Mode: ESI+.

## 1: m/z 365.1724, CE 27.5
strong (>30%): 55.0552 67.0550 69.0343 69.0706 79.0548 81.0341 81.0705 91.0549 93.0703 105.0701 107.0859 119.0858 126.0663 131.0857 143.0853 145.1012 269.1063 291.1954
By mass alone: 145.1012 C11H13+, 143.0853 C11H11+, 131.0857 C10H11+, 126.0663 C5H8N3O+, 119.0858 C9H11+, 107.0859 C8H11+, 105.0701 C8H9+, 93.0703 C7H9+, 91.0549 C7H7+, 81.0705 C6H9+, 81.0341 C5H5O+, 79.0548 C6H7+.

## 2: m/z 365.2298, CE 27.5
strong (>30%): 365.2295 [C19H34NaO5+ (precursor)]
weak (<5%): 249.1454 267.1569 [C13H24NaO4+] 295.1511 [C14H24NaO5+]
Best ion formula, uncertain: C19H34NaO5+.

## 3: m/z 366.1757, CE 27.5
strong (>30%): 69.0342 [C4H5O+] 81.0340 [C5H5O+] 85.0290 [C4H5O2+] 87.0082 [C3H3O3+] 97.0288 [C5H5O2+] 127.0390 [C6H7O3+] 145.0494 [C6H9O4+] 231.0496
medium (5-30%): 53.0393 [C4H5+] 57.0344 [C3H5O+] 71.0499 [C4H7O+] 99.0443 [C5H7O2+] 105.0186 [C3H5O4+] 109.0287 [C6H5O2+] 123.0804 [C8H11O+] 247.0597 249.0601 [C9H13O8+] 265.0702
[M+NH4]+ of C15H24O9; a weak lead is CCC=CCCOC1OC(COC(=O)CC(=O)O)C(O)C(O)C1O or something close to it.
Structure candidates for C15H24O9 [M+NH4]+, most likely first: CCC=CCCOC1OC(COC(=O)CC(=O)O)C(O)C(O)C1O: 43% | none of these: 57%

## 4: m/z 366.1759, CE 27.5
strong (>30%): 69.0343 [C4H5O+] 85.0290 [C4H5O2+] 87.0082 [C3H3O3+] 97.0289 [C5H5O2+] 105.0186 [C3H5O4+] 123.0807 [C8H11O+] 127.0156 127.0391 [C6H7O3+] 145.0497 [C6H9O4+] 153.0311 247.0600 265.0706
medium (5-30%): 81.0341 [C5H5O+] 109.0287 [C6H5O2+] 139.0155 231.0499 237.0758 [C12H13O5+] 287.0550
Best ion formula, uncertain: C15H28NO9+.

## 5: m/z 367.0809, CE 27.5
strong (>30%): 107.0130 221.0079 249.0028 263.0184 [C12H7O7+]
medium (5-30%): 79.0184 [C5H3O+] 131.0491 [C9H7O+] 135.0076 153.0181 [C7H5O4+] 202.9971 230.9922 235.0235 [C11H7O6+] 239.0184 [C10H7O7+] 253.0340 [C11H9O7+] 281.0289
weak (<5%): 167.0340 222.0110 264.0222 335.0551
Likely formula C20H14O7 ([M+H]+, ion C20H15O7+).

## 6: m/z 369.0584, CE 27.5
strong (>30%): 119.0494 [C8H7O+] 147.0441 [C9H7O2+] 175.0389 [C10H7O3+] 207.0651 [C11H11O4+]
medium (5-30%): 69.0342 [C4H5O+] 70.0659 91.0548 [C7H7+] 110.0715 127.0391 [C6H7O3+]
weak (<5%): 84.0813 98.9758 151.0390 157.0401 166.0618 179.0703 205.0613 208.0681 237.1347
Best ion formula, uncertain: C17H14NaO8+.

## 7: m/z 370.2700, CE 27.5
strong (>30%): 122.0966 [C8H12N+] 182.1176 [C10H16NO2+] 254.1750 [C14H24NO3+]
medium (5-30%): 67.0550 [C5H7+] 70.0659 [C4H8N+] 95.0497 [C6H7O+] 125.0963 [C8H13O+] 130.0864 [C6H12NO2+] 152.1069 [C9H14NO+] 194.1540 [C12H20NO+] 224.1643 [C13H22NO2+] 370.2697 [C19H36N3O4+ (precursor)]
weak (<5%): 55.0551 [C4H7+] 79.0549 [C6H7+] 81.0705 101.0715 107.0859 [C8H11+] 255.1787
Best ion formula, uncertain: C19H36N3O4+.

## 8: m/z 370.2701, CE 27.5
strong (>30%): 122.0966 [C8H12N+] 182.1175 [C10H16NO2+] 254.1749 [C14H24NO3+]
medium (5-30%): 67.0550 [C5H7+] 70.0659 [C4H8N+] 79.0549 [C6H7+] 107.0860 [C8H11+] 125.0963 [C8H13O+] 130.0863 [C6H12NO2+] 152.1070 [C9H14NO+] 224.1641 [C13H22NO2+] 370.2700 [C19H36N3O4+ (precursor)]
weak (<5%): 55.0551 [C4H7+] 95.0497 [C6H7O+] 100.0760 [C5H10NO+] 101.0713 124.0754 255.1787
Best ion formula, uncertain: C19H36N3O4+.

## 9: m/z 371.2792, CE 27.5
strong (>30%): 55.0551 [C4H7+] 67.0550 [C5H7+] 69.0706 [C5H9+] 79.0549 [C6H7+] 81.0705 [C6H9+] 93.0704 [C7H9+] 95.0860 [C7H11+] 107.0858 [C8H11+] 109.1015 [C8H13+] 135.1168 [C10H15+] 261.2213 [C18H29O+] 279.2317 [C18H31O2+] 353.2681 [C21H37O4+]
medium (5-30%): 83.0861 [C6H11+] 91.0547 [C7H7+] 97.1016 [C7H13+] 121.1012 [C9H13+] 125.0962 [C8H13O+]
Likely formula C21H38O5 ([M+H]+, ion C21H39O5+).

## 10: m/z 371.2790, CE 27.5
strong (>30%): 67.0550 [C5H7+] 69.0706 [C5H9+] 71.0863 [C5H11+] 79.0549 [C6H7+] 81.0705 [C6H9+] 95.0861 [C7H11+] 99.0809 [C6H11O+] 109.1014 [C8H13+] 147.1170 [C11H15+] 261.2214 [C18H29O+] 279.2318 [C18H31O2+] 353.2689 [C21H37O4+]
medium (5-30%): 55.0551 [C4H7+] 93.0702 [C7H9+] 105.0700 [C8H9+] 107.0859 [C8H11+] 163.1485 [C12H19+] 165.1278 [C11H17O+]
Tentatively the lipid MG 18:2;O (C21H38O5, [M+H]+).

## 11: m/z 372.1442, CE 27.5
strong (>30%): 103.0547 [C8H7+] 131.0492 [C9H7O+] 204.0291 [C10H6NO4+] 250.0702 308.0918 [C18H14NO4+] 354.1343 [C20H20NO5+] 372.1445 [C20H22NO6+ (precursor)]
medium (5-30%): 83.0736 91.0548 [C7H7+] 190.0492 [C10H8NO3+] 205.0484 208.0607 [C10H10NO4+] 223.0594 232.0601 [C12H10NO4+] 233.0443 [C12H9O5+] 268.0877 307.0962 [C19H15O4+] 336.1259
Likely formula C20H21NO6 ([M+H]+, ion C20H22NO6+).

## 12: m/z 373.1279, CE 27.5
strong (>30%): 283.0961 [C17H15O4+] 355.1173 [C20H19O6+] 373.1280 [C20H21O7+ (precursor)]
medium (5-30%): 137.0234 [C7H5O3+] 255.0648 [C15H11O4+] 271.0602 [C15H11O5+] 309.1109 311.0912 [C18H15O5+] 327.1223 [C19H19O5+]
weak (<5%): 68.9979 [C3HO2+] 121.0286 [C7H5O2+] 147.0803 [C10H11O+] 175.0752 [C11H11O2+] 193.0859 [C11H13O3+] 268.0724 283.0622 299.0915 [C17H15O5+] 356.1216
Likely formula C20H20O7 ([M+H]+, ion C20H21O7+).

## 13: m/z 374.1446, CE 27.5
strong (>30%): 103.0548 [C8H7+] 131.0493 [C9H7O+] 163.0752 [C10H11O2+]
medium (5-30%): 84.0814 85.0848 127.0394 [C6H7O3+] 221.0606 227.0844 228.0882 293.0459 311.1620 321.0390
weak (<5%): 81.0340 85.0289 132.0528 163.0390 195.0293 [C9H7O5+] 237.0543
Best ion formula, uncertain: C16H24NO9+.

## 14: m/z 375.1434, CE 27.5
strong (>30%): 119.0857 [C9H11+] 123.0442 [C7H7O2+] 147.0440 [C9H7O2+] 149.0597 [C9H9O2+] 163.0389 [C9H7O3+] 193.0858 [C11H13O3+] 239.0907 295.0964 [C18H15O4+] 339.1224 [C20H19O5+] 357.1324 [C20H21O6+] 375.1391
medium (5-30%): 91.0547 [C7H7+] 105.0702 [C8H9+] 133.0649 [C9H9O+] 147.0803 [C10H11O+] 211.0961 [C11H15O4+] 269.1163 279.1013 [C18H15O3+]
Likely formula C20H22O7 ([M+H]+, ion C20H23O7+).

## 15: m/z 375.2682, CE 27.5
strong (>30%): 67.0550 [C5H7+] 79.0549 [C6H7+] 81.0706 [C6H9+] 91.0547 [C7H7+] 93.0704 [C7H9+] 95.0496 [C6H7O+] 95.0860 [C7H11+] 105.0702 [C8H9+] 107.0859 [C8H11+] 119.0857 [C9H11+] 121.1014 [C9H13+] 131.0856 [C10H11+] 133.1013 [C10H13+] 143.0855 [C11H11+] 145.1012 [C11H13+] 157.1013 [C12H13+] 159.1168 [C12H15+]
medium (5-30%): 55.0551 [C4H7+]
Best ion formula, uncertain: C27H35O+.
Structure candidates, most likely first: 3-hydroxy-10'-apo-alpha-carotenal, CC(C=CC=O)=CC=CC=C(C)C=CC=C(C)C=CC1C(C)=CC(O)CC1(C)C as [M+H-H2O]+: 13% | CC(C=CC=O)=CC=CC=C(C)C=CC=C(C)C=CC1C(C)=CC=CC1(C)C as [M+H]+ (in silico): 9% | none of these: 78%

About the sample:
Species named by the depositors: Scutellaria barbata
MS platform: Q Exactive
Dataset: Reference metabolome of Scutellaria barbata, several tissues, redundant spectra removed
